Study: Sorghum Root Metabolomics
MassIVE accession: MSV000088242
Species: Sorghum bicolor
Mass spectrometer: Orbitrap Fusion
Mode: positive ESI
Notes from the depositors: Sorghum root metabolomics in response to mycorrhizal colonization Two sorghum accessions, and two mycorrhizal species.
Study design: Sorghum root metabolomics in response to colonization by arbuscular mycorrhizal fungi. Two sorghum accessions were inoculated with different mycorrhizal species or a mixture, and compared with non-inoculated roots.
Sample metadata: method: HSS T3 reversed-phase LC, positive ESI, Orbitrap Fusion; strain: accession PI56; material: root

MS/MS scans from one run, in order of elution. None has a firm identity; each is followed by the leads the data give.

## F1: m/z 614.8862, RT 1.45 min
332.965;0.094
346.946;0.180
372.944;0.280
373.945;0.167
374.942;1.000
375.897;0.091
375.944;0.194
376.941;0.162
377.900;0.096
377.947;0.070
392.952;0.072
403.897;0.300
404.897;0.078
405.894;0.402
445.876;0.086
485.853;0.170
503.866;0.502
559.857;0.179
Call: Likely inorganic or metal-containing ion.

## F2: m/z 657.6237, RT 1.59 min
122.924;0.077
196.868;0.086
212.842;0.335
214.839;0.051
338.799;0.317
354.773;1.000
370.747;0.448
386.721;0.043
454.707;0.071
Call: Likely inorganic or metal-containing ion.

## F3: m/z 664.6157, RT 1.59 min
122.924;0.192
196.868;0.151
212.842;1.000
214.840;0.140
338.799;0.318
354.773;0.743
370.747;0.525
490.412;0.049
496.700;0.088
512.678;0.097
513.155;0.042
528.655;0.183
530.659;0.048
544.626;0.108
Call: Likely inorganic or metal-containing ion.

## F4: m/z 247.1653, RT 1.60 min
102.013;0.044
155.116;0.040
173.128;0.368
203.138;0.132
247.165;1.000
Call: Likely formula C11H22N2O4 ([M+H]+, ion C11H23N2O4+). Class: Carboxylic acids and derivatives.
Fragment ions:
  155.116 = C8H15N2O+ loss of C3H8O3
  173.128 = C8H17N2O2+ loss of C3H6O2
  203.138 = C9H19N2O3+ loss of C2H4O
  247.165 = C11H23N2O4+ (precursor)

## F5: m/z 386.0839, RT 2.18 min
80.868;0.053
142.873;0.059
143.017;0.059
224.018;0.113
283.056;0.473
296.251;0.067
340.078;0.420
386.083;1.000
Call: Candidate ion formulas, none certain: C17H17NNaO8+ 0.11. Mass differences fit CH2O2 to 340.078.

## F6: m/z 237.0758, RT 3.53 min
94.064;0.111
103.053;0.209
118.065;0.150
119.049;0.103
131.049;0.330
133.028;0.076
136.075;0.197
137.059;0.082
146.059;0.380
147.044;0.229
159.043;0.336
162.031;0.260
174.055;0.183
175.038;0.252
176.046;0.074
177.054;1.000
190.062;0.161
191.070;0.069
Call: Likely formula C12H12O5 ([M+H]+, ion C12H13O5+).
Fragment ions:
  103.053 = C8H7+
  119.049 = C8H7O+
  131.049 = C9H7O+
  133.028 = C8H5O2+
  137.059 = C8H9O2+
  147.044 = C9H7O2+ loss of C3H6O3
  159.043 = C10H7O2+ loss of C2H6O3
  162.031 = C9H6O3+•
  175.038 = C10H7O3+ loss of C2H6O2
  177.054 = C10H9O3+ loss of C2H4O2
  190.062 = C11H10O3+•
  191.070 = C11H11O3+ loss of CH2O2

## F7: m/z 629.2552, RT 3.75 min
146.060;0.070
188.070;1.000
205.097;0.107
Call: Candidate ion formulas, none certain: C28H41N2O14+ 0.50. If right, neutral C28H37NO14, [M+NH4]+. If C28H41N2O14+: fragments: 205.097 C11H13N2O2+, 188.070 C11H10NO2+, 146.060 C9H8NO+.

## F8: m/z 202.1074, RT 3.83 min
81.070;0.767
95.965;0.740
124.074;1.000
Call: Ion formula probably C9H16NO4+.
Fragment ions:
  81.070 = C6H9+
  124.074 = C7H10NO+ loss of C2H6O3

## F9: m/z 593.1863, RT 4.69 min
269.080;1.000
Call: [M+H]+ of C28H32O14; a weak lead is COc1ccc(-c2coc3cc(OC4OC(CO)C(O)C(OC5OC(CO)C(O)C(O)C5O)C4O)ccc3c2=O)cc1 or something close to it.
Structure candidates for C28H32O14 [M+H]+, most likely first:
  0.23 COc1ccc(-c2coc3cc(OC4OC(CO)C(O)C(OC5OC(CO)C(O)C(O)C5O)C4O)ccc3c2=O)cc1
  0.08 COc1ccc(-c2coc3cc(OC4OC(COC5OC(CO)C(O)C(O)C5O)C(O)C(O)C4O)ccc3c2=O)cc1
  0.69 not listed
Fragment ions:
  269.080 = C16H13O4+

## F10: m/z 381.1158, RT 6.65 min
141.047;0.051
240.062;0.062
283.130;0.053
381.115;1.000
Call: Ion formula probably C16H22NaO9+. Another ion of the same compound would help confirm this.

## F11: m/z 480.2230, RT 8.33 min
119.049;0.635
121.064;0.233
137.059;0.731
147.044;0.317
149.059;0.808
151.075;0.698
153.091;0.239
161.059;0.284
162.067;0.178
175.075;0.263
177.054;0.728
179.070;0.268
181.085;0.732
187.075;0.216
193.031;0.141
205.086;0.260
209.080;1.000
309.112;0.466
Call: Candidate ion formulas, none certain: C24H34NO9+ 0.83. If right, neutral C24H30O9, [M+NH4]+. If C24H34NO9+: peaks explained: 209.080 C11H13O4+, 205.086 C12H13O3+, 187.075 C12H11O2+, 181.085 C10H13O3+, 179.070 C10H11O3+, 177.054 C10H9O3+, 175.075 C11H11O2+, 161.059 C10H9O2+, 153.091 C9H13O2+, 151.075 C9H11O2+, 149.059 C9H9O2+, 147.044 C9H7O2+, 137.059 C8H9O2+, 121.064 C8H9O+, 119.049 C8H7O+.

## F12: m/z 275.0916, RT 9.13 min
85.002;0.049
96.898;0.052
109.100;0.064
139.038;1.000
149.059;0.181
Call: [M+H]+ of C15H14O5; a weak lead is Afzelechin, Oc1ccc(C2Oc3cc(O)cc(O)c3CC2O)cc1 or something close to it.
Structure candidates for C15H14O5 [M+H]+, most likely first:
  0.47 Afzelechin, Oc1ccc(C2Oc3cc(O)cc(O)c3CC2O)cc1
  0.03 Oritin, Oc1ccc(C2Oc3c(ccc(O)c3O)CC2O)cc1
  0.50 not listed
Fragment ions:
  139.038 = C7H7O3+
  149.059 = C9H9O2+

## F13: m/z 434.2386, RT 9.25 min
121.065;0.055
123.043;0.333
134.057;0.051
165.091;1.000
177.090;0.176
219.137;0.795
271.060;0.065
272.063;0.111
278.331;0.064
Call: Low-mass fragments fit 165.091 C10H13O2+, 123.043 C7H7O2+, 121.065 C8H9O+.

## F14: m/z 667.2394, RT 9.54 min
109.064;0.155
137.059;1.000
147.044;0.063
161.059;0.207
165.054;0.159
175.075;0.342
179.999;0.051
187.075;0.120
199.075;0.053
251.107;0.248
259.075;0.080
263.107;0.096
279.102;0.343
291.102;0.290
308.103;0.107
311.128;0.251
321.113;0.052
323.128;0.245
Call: Low-mass fragments fit 137.059 C8H9O2+, 109.064 C7H9O+.

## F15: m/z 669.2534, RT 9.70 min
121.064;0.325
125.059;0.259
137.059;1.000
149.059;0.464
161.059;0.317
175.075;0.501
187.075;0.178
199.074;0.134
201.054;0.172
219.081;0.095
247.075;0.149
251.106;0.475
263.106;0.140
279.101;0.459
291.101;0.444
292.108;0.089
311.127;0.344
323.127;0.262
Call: Ion formula probably C35H41O13+.
Fragment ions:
  121.064 = C8H9O+
  125.059 = C7H9O2+
  137.059 = C8H9O2+
  149.059 = C9H9O2+
  161.059 = C10H9O2+
  175.075 = C11H11O2+
  187.075 = C12H11O2+
  199.074 = C13H11O2+
  201.054 = C12H9O3+
  247.075 = C17H11O2+
  251.106 = C17H15O2+
  263.106 = C18H15O2+
  279.101 = C18H15O3+
  291.101 = C19H15O3+
  311.127 = C19H19O4+
  323.127 = C20H19O4+

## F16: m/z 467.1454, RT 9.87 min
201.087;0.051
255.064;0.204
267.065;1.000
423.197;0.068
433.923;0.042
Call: Candidate ion formulas, none certain: C24H23N2O8+ 0.40.

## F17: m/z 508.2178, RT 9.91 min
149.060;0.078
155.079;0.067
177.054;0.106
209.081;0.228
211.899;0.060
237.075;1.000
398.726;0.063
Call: Likely formula C25H30O10 ([M+NH4]+, ion C25H34NO10+).
Fragment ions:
  149.060 = C9H9O2+
  177.054 = C10H9O3+
  209.081 = C11H13O4+
  237.075 = C12H13O5+

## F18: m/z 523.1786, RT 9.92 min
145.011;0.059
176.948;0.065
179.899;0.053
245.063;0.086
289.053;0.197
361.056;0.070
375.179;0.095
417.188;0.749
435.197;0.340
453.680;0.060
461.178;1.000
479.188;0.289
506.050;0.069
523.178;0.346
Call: The ion is C23H32NaO12+.

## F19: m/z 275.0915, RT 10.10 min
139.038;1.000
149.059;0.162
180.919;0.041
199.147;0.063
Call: [M+H]+ of C15H14O5; a weak lead is Afzelechin, Oc1ccc(C2Oc3cc(O)cc(O)c3CC2O)cc1 or something close to it.
Structure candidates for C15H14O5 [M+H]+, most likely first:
  0.41 Afzelechin, Oc1ccc(C2Oc3cc(O)cc(O)c3CC2O)cc1
  0.59 not listed
Fragment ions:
  139.038 = C7H7O3+
  149.059 = C9H9O2+

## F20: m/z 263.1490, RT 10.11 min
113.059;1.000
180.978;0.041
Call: Likely formula C12H22O6 ([M+H]+, ion C12H23O6+).
Fragment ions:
  113.059 = C6H9O2+

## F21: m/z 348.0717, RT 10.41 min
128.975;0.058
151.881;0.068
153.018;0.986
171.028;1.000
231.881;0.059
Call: Candidate ion formulas, none certain: C16H14NO8+ 0.86. If C16H14NO8+: fragment formulas: 171.028 C7H7O5+, 153.018 C7H5O4+.

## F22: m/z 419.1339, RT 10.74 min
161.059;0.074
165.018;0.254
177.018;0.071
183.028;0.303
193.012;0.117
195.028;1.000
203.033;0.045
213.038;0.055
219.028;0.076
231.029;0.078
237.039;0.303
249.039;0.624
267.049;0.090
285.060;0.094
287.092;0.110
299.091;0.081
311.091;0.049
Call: Likely formula C21H22O9 ([M+H]+, ion C21H23O9+).
Fragment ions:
  161.059 = C10H9O2+
  165.018 = C8H5O4+
  177.018 = C9H5O4+
  183.028 = C8H7O5+
  193.012 = C9H5O5+
  195.028 = C9H7O5+
  203.033 = C11H7O4+
  213.038 = C9H9O6+
  219.028 = C11H7O5+
  237.039 = C11H9O6+
  249.039 = C12H9O6+
  267.049 = C12H11O7+
  285.060 = C12H13O8+
  299.091 = C17H15O5+

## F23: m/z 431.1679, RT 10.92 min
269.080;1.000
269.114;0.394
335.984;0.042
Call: Ion formula probably C21H28NaO8+.

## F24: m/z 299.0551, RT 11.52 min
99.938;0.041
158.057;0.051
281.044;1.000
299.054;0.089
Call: Likely formula C16H10O6 ([M+H]+, ion C16H11O6+).
Structure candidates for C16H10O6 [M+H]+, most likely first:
  0.27 3,8-dihydroxy-1-methylanthraquinone-2-carboxylic acid, Cc1c(C(=O)O)c(O)cc2c1C(=O)c1c(O)cccc1C2=O
  0.73 not listed
Fragment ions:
  281.044 = C16H9O5+ loss of H2O
  299.054 = C16H11O6+ (precursor)

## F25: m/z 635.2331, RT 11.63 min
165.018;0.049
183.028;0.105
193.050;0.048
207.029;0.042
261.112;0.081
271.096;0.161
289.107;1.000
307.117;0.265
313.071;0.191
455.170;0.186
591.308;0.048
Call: Likely formula C31H38O14 ([M+H]+, ion C31H39O14+).
Fragment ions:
  165.018 = C8H5O4+
  183.028 = C8H7O5+
  261.112 = C15H17O4+
  271.096 = C16H15O4+
  289.107 = C16H17O5+
